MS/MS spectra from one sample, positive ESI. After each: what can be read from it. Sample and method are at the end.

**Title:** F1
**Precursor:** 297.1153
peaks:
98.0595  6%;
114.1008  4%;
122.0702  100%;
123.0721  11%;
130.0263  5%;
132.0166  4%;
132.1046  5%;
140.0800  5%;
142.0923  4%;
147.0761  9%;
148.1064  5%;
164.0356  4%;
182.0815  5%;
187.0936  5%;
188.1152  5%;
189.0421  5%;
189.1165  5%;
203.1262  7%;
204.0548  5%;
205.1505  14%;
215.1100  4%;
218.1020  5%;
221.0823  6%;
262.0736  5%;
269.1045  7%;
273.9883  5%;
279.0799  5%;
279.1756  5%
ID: Fragments with one fitting formula: 147.0761 C5H11N2O3+, 122.0702 C6H8N3+. tR 32 s.

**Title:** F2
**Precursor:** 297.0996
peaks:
81.0456  3% = C4H5N2+;
81.0690  1%;
84.0777  1%;
122.0707  49% = C6H8N3+;
123.0757  8%;
132.1031  1%;
133.0991  2%;
137.0590  1%;
137.9654  1%;
148.0435  1%;
149.0404  1%;
157.9710  1%;
161.0105  1%;
163.0979  2%;
173.0910  1%;
174.0927  1%;
182.0496  1%;
199.0347  1%;
221.0847  2%;
221.1416  1%;
233.1385  1%;
249.1367  2%;
253.1325  1%;
268.8978  1%;
269.1141  3%;
279.0916  1%;
294.9554  1%;
297.1000  100% = C12H17N4O3S+ precursor
ID: Tentative composition C12H17N4O3S+. This scan alone may not settle the call. (p = 0.69). tR 34 s.

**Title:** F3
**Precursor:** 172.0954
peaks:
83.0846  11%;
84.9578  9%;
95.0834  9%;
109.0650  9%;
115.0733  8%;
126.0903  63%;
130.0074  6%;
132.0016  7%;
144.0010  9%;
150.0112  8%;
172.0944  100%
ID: Losses from the precursor: CH2O2 to 126.0903. Fragments with one fitting formula: 109.0650 C7H9O+, 83.0846 C6H11+. tR 132 s.

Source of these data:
Species: Homo sapiens
MS platform: maXis
Study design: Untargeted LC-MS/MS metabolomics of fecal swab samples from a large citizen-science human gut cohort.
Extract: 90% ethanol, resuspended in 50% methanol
Clinical group: healthy
Material: feces
Project: AmericanGut3K dataset
MassIVE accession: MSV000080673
